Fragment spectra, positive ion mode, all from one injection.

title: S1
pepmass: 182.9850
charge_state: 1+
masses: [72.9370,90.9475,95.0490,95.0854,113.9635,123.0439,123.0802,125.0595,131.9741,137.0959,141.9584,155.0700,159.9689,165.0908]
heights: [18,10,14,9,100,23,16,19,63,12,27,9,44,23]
Probably not a sample metabolite as such: iron adduct ion, FeC5H7N2O2+. A better scan would help confirm this. (p = 0.92). Elutes at 1.7 min.

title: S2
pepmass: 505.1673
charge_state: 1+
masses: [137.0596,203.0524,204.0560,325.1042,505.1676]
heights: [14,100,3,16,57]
ion: ["C8H9O2+","C6H12NaO6+",null,"C17H18NaO5+","precursor"]
Tentatively Hovetrichoside A, COc1cc(C(CO)C(OC2OC(CO)C(O)C(O)C2O)c2ccc(O)c(OC)c2)ccc1O or a related isomer (C23H30O11, [M+Na]+). Likely class: Stilbenes. (p = 0.61). Elutes at 1.9 min.
Chance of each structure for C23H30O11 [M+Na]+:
  Hovetrichoside A, COc1cc(C(CO)C(OC2OC(CO)C(O)C(O)C2O)c2ccc(O)c(OC)c2)ccc1O: 61%
  other: 39%

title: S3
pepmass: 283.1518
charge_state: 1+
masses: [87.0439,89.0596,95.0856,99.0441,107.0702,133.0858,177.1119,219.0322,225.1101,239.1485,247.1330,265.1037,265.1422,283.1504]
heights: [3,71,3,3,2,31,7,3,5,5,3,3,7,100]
Low-mass fragments fit 133.0858 C6H13O3+, 89.0596 C4H9O2+. Candidate ion formulas, none certain: C13H24NaO5+ (score 0.14, explains 72%). Elutes at 1.8 min.

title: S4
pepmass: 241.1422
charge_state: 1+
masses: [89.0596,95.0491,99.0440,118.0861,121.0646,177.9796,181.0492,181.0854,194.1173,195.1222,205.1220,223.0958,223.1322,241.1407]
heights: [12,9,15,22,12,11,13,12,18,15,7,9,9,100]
Mass differences fit H2O to 223.1322, 2 H2O to 205.1220. Low-mass fragments fit 121.0646 C8H9O+, 118.0861 C5H12NO2+, 99.0440 C5H7O2+, 95.0491 C6H7O+, 89.0596 C4H9O2+. Elutes at 1.9 min.

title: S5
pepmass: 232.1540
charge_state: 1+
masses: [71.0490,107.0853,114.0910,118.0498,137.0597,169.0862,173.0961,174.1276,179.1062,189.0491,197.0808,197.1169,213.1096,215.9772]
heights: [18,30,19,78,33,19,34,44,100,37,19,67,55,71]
ion: ["C4H7O+","C8H11+","C6H12NO+","C4H8NO3+","C8H9O2+ (C3H13NO2 lost)","C9H13O3+ (C2H9NO lost)",null,null,"C11H15O2+ (2 H2O + NH3 lost)",null,null,"C11H17O3+ (H2O + NH3 lost)",null,null]
Ion formula probably C11H22NO4+. (p = 0.74). Elutes at 1.7 min.

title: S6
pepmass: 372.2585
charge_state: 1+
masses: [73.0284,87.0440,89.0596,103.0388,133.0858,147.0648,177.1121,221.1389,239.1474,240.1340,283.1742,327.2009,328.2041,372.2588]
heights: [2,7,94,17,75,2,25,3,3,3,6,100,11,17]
ion: [null,"C4H7O2+","C4H9O2+","C4H7O3+","C6H13O3+",null,"C8H17O4+",null,null,null,"C12H27O7+ (C4H11NO lost)","C14H31O8+ (C2H7N lost)",null,"precursor"]
Likely formula C16H34O8 ([M+NH4]+, ion C16H38NO8+). (p = 0.87). Elutes at 1.8 min.
Chance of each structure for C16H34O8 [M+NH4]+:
  CCOCCOCCOCCOCCOCCOCCOCCO: 30%
  CCC(O)COCCOCCOCCOCCOCCOCCO: 5%
  other: 65%

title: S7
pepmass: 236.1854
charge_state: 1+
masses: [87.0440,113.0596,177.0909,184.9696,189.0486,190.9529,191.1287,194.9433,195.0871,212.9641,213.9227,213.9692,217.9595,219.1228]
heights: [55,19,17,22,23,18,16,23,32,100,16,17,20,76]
Mass differences fit C2H7N to 191.1287. Elutes at 1.7 min.

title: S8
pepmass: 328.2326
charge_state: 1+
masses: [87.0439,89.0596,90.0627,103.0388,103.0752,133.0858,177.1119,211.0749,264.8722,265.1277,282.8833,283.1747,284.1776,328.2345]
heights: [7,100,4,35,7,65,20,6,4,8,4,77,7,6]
ion: ["C4H7O2+","C4H9O2+",null,"C4H7O3+","C5H11O2+","C6H13O3+","C8H17O4+",null,null,null,null,"C12H27O7+ (C2H7N lost)",null,"precursor"]
[M+NH4]+ of C14H30O7; best candidate, uncertain: CCOCCOCCOCCOCCOCCOCCO. Likely class: Organooxygen compounds. (p = 0.60). Elutes at 1.8 min.
Chance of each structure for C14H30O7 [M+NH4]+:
  CCOCCOCCOCCOCCOCCOCCO: 60%
  other: 40%

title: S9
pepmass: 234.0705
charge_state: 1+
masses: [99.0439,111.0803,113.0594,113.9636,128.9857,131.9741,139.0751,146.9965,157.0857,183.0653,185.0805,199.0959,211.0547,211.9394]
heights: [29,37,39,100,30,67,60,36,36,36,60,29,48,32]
No confident match or formula. Elutes at 1.8 min.

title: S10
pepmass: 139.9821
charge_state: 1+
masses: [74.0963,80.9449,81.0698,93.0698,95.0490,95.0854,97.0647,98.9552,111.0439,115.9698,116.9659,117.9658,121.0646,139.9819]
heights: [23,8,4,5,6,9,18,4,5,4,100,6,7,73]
Not annotated. Elutes at 1.7 min.

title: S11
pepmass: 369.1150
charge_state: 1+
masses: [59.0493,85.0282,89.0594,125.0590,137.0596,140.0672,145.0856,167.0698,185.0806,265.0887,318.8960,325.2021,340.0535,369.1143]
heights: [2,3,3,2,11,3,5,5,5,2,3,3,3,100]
ion: ["C3H7O+","C4H5O2+","C4H9O2+","C7H9O2+","C8H9O2+",null,"C7H13O3+","C9H11O3+","C9H13O4+","C8H18NaO8+",null,null,null,"precursor"]
Ion formula probably C15H22NaO9+. (p = 0.61). Elutes at 1.7 min.
Chance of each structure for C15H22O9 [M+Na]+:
  Deutzioside, CC1=COC(OC2OC(CO)C(O)C(O)C2O)C2C3OC3C(O)C12: 11%
  other: 89%

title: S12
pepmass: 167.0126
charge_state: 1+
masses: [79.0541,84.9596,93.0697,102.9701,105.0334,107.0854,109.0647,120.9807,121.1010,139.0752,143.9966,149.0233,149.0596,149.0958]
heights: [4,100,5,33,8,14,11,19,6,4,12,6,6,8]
Likely inorganic or metal-containing ion. A better scan would help confirm this. (p = 0.78). Elutes at 1.8 min.

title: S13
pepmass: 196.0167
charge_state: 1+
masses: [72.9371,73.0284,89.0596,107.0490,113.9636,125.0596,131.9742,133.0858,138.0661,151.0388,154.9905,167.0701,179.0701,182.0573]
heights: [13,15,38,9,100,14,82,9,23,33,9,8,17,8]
Probably not a sample metabolite as such: iron adduct ion, FeC6H10N3O+. (p = 0.52). Elutes at 1.9 min.

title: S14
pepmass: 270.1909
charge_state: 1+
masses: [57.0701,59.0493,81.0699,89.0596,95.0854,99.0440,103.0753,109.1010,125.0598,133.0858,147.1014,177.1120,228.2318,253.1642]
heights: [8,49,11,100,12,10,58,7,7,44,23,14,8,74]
ion: ["C4H9+","C3H7O+","C6H9+","C4H9O2+","C7H11+","C5H7O2+","C5H11O2+ (*CCOCCOC)","C8H13+","C7H9O2+","C6H13O3+","C7H15O3+ (*CCOCCOCCOC)","C8H17O4+ (C3H11NO2 lost)",null,"C11H25O6+ (NH3 lost)"]
[M+NH4]+ of C11H24O6, probably 2,5,8,11,14-Pentaoxahexadecan-16-ol, COCCOCCOCCOCCOCCO. (p = 0.86). Elutes at 1.8 min.
Chance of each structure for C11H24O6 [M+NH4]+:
  2,5,8,11,14-Pentaoxahexadecan-16-ol, COCCOCCOCCOCCOCCO: 86%
  other: 14%

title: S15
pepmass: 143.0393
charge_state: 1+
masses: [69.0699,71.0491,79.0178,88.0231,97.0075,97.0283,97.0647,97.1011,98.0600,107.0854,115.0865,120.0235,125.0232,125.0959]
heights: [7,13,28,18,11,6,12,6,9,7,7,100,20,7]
Low-mass fragments fit 98.0600 C5H8NO+, 97.0647 C6H9O+, 71.0491 C4H7O+, 69.0699 C5H9+. Elutes at 1.7 min.

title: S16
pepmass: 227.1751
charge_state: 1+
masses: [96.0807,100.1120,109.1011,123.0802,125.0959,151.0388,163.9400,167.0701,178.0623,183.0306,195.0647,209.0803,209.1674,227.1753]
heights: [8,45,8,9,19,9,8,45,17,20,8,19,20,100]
Ion formula probably C12H23N2O2+. Elutes at 1.7 min.

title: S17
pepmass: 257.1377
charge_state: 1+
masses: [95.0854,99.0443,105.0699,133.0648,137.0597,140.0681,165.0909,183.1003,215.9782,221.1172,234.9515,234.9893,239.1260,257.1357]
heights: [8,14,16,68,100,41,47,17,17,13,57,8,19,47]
ion: ["C7H11+","C5H7O2+","C8H9+","C9H9O+","C8H9O2+",null,"C10H13O2+ (C3H8O3 lost)",null,null,"C13H17O3+ (2 H2O lost)",null,null,null,"precursor"]
Ion formula probably C13H21O5+. (p = 0.57). Elutes at 1.9 min.
Chance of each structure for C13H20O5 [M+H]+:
  2-[4-(3-Hydroxypropyl)-2-methoxyphenoxy]-1,3-propanediol, COc1cc(CCCO)ccc1OC(CO)CO: 42%
  other: 58%

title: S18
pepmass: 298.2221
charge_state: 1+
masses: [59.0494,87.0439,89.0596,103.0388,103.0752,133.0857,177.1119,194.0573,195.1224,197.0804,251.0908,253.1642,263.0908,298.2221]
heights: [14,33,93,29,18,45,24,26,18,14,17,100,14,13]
ion: ["C3H7O+","C4H7O2+","C4H9O2+","C4H7O3+","C5H11O2+","C6H13O3+",null,null,"C8H19O5+",null,null,"C11H25O6+ (C2H7N lost)",null,"precursor"]
Ion formula probably C13H32NO6+. (p = 0.61). Elutes at 1.8 min.

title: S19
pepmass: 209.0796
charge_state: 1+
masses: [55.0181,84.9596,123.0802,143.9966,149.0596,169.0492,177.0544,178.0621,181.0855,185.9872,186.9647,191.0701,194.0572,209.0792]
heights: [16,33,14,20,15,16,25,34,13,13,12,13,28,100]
Mass differences fit CO to 181.0855, CH4O to 177.0544, C2H4O2 to 149.0596, C3H2O3 to 123.0802. Low-mass fragments fit 169.0492 C8H9O4+, 123.0802 C8H11O+, 55.0181 C3H3O+. Elutes at 1.7 min.

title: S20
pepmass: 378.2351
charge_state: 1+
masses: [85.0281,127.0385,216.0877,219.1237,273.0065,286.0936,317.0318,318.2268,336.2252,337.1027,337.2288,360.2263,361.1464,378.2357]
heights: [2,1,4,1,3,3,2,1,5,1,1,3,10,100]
Ion formula probably C18H33N3NaO4+. A better scan would help confirm this. Elutes at 1.7 min.

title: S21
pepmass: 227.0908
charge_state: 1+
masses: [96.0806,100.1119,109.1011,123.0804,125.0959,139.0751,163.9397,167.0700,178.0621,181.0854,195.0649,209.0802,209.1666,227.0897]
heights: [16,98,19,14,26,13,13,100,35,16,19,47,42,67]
ion: [null,null,"C8H13+","C8H11O+","C8H13O+","C8H11O2+ (C3H4O3 lost)",null,"C9H11O3+ (C2H4O2 lost)","C10H10O3+•","C10H13O3+ (CH2O2 lost)","C10H11O4+ (CH4O lost)","C11H13O4+ (H2O lost)",null,"precursor"]
Likely formula C11H14O5 ([M+H]+, ion C11H15O5+). (p = 0.76). Elutes at 1.7 min.

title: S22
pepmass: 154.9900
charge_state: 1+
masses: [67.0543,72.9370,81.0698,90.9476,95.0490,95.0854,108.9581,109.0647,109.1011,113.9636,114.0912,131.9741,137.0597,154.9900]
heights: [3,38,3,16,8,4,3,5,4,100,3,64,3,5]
Likely inorganic or metal-containing ion. (p = 0.80). Elutes at 1.6 min.

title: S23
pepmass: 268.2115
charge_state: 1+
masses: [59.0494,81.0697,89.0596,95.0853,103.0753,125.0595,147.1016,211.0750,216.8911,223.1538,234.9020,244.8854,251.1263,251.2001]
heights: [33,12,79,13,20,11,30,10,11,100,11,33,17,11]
ion: ["C3H7O+","C6H9+","C4H9O2+","C7H11+","C5H11O2+","C7H9O2+","C7H15O3+",null,null,"C10H23O5+ (C2H7N lost)",null,null,null,null]
Likely formula C12H26O5 ([M+NH4]+, ion C12H30NO5+). (p = 0.78). Elutes at 1.9 min.

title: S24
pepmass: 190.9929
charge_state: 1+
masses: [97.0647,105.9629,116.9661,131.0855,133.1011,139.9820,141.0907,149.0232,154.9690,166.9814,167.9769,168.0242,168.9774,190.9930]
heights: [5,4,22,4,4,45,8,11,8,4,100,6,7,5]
Likely inorganic or metal-containing ion. (p = 0.80). Elutes at 2.0 min.

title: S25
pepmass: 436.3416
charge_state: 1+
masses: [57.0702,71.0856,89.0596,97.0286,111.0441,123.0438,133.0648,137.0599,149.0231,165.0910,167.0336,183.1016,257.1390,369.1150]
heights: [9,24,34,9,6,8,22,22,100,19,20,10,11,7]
ion: ["C4H9+","C5H11+",null,"C5H5O2+","C6H7O2+","C7H7O2+","C9H9O+","C8H9O2+","C8H5O3+","C10H13O2+","C8H7O4+","C10H15O3+",null,null]
Composition C26H46NO4+; not identified further. Likely class: Benzene and substituted derivatives. A better scan would help confirm this. (p = 0.97). Elutes at 1.7 min.

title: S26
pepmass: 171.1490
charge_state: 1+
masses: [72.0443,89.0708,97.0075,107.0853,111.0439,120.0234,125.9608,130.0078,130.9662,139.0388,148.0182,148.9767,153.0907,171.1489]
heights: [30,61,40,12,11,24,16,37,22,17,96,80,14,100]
Ion formula probably C9H19N2O+. A better scan would help confirm this. Some main peaks are unassigned, so the spectrum may be mixed. Elutes at 1.8 min.

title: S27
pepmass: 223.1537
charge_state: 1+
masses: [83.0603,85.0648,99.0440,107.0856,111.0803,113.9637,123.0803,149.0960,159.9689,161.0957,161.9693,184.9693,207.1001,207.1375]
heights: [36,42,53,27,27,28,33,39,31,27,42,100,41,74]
Ion formula probably C10H23O5+. Some main peaks are unassigned, so the spectrum may be mixed. Elutes at 1.9 min.

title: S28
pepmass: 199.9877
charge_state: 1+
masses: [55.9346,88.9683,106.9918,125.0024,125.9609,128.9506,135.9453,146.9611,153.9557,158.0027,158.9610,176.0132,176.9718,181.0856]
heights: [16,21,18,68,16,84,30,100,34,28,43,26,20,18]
Probably not a sample metabolite as such: iron adduct ion, FeC5H8N2O3+. (p = 0.95). Elutes at 1.7 min.

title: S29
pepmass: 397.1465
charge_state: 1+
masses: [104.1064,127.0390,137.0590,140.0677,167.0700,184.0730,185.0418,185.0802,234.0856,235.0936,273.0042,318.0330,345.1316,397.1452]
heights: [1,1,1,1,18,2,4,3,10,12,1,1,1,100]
ion: [null,"C6H7O3+","C8H9O2+",null,"C9H11O3+","C9H12O4+•","C6H10NaO5+","C9H13O4+","C11H15NaO4+•","C11H16NaO4+",null,null,null,"precursor"]
Tentatively Dihydrosyringin, COc1cc(CCCO)cc(OC)c1OC1OC(CO)C(O)C(O)C1O or a related isomer (C17H26O9, [M+Na]+). (p = 0.51). Elutes at 1.8 min.
Chance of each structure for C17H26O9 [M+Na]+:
  Dihydrosyringin, COc1cc(CCCO)cc(OC)c1OC1OC(CO)C(O)C(O)C1O: 41%
  other: 59%

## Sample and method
Source given for the study: built environment
MS platform: Q Exactive
Study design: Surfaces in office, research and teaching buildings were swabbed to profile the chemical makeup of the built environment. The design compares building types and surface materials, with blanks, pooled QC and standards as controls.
Setting: office building
Material: linoleum surface swab
Method: C18 positive ESI Q Exactive Plus
Surface location: floor_addIfOfficeOrLab
Extract: 50% ethanol
Data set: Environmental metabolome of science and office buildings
